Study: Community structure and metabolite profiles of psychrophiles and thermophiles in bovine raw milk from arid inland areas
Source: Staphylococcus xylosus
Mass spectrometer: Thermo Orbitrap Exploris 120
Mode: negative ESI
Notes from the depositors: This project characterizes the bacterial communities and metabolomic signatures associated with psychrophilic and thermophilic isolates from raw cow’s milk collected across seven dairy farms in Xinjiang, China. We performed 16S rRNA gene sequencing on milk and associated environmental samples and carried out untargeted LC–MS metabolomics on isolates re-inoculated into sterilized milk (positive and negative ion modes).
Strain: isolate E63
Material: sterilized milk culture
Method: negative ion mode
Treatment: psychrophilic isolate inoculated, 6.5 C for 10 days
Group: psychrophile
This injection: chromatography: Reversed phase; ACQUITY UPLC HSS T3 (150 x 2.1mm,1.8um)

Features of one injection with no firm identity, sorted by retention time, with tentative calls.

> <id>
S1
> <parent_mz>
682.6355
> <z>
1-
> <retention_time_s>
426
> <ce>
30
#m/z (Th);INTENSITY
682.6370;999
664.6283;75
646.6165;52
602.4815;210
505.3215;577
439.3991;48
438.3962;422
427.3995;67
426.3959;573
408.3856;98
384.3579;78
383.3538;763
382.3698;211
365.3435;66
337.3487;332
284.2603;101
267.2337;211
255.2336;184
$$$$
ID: Tentatively the lipid Cer 42:0;O4 (C42H85NO5, [M-H]-). The spectrum may be mixed.
Assigned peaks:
682.6370 precursor
664.6283 C42H82NO4- (H2O lost)
646.6165 C42H80NO3- (2 H2O lost)
438.3962 C27H52NO3-
426.3959 C26H52NO3-
408.3856 C26H50NO2-
383.3538 C24H47O3-
382.3698 C24H48NO2-
365.3435 C24H45O2-
337.3487 C23H45O-
284.2603 C17H34NO2-
267.2337 C17H31O2-
255.2336 C16H31O2-

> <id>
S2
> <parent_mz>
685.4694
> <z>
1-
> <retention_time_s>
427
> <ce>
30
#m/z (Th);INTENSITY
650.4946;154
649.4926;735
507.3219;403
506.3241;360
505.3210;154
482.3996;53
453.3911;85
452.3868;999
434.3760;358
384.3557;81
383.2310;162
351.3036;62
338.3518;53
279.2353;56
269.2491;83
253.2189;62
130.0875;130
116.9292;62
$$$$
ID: Losses from the precursor: HCl to 649.4926. No confident formula. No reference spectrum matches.

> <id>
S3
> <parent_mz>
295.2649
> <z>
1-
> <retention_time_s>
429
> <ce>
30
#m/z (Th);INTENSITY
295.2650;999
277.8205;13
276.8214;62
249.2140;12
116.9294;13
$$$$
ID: Tentative composition C19H35O2-.

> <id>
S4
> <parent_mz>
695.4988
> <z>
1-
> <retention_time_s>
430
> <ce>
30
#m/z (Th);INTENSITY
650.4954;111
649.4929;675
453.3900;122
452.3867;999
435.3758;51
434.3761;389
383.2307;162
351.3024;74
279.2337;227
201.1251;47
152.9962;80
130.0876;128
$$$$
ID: Losses from the precursor: CH2O2 to 649.4929. No confident formula. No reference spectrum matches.

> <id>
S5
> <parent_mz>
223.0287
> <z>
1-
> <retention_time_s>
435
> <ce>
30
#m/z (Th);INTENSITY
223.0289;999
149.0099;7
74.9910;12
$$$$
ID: Tentative composition C7H11O6S-.
Assigned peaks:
223.0289 precursor
149.0099 C4H5O6- (C3H6S lost)
74.9910 C2H3OS-

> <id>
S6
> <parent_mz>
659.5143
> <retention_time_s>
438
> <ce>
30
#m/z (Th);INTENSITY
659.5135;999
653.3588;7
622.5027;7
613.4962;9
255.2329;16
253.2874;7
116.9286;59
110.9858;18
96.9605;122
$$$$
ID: Tentative composition C36H72N2O6P-.

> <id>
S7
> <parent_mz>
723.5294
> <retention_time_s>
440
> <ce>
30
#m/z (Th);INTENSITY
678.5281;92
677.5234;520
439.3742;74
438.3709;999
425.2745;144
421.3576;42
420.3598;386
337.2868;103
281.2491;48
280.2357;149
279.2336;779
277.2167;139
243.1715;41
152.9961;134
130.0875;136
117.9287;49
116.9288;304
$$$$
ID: Tentative composition C37H76N2O9P-.
Assigned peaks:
677.5234 C36H74N2O7P- (CH2O2 lost)
438.3709 C23H53NO4P-
421.3576 C22H50N2O3P-
337.2868 C20H37N2O2-
281.2491 C18H33O2-
279.2336 C18H31O2-
277.2167 C18H29O2-
243.1715 C12H23N2O3-
152.9961 C3H6O5P-
130.0875 C6H12NO2-

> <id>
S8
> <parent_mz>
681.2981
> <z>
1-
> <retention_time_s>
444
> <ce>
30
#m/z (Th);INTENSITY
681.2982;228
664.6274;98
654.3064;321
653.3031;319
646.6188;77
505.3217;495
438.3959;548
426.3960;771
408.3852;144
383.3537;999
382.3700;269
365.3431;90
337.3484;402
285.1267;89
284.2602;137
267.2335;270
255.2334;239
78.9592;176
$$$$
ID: Losses from the precursor: CO to 653.3031. No confident formula. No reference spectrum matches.

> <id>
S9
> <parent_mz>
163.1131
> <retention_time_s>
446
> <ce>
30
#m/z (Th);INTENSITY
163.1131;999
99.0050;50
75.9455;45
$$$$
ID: Ion formula C11H15O-; adduct and structure open. Possibly formed in the source.

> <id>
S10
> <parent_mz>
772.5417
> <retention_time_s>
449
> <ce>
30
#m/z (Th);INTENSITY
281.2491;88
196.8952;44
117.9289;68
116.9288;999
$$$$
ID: Tentative composition C42H76NO11-. The selected precursor is its M+2 isotope peak.

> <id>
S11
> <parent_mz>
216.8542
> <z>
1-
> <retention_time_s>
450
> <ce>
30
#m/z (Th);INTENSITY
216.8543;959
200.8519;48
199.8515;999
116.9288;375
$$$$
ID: Likely inorganic or metal-containing ion.
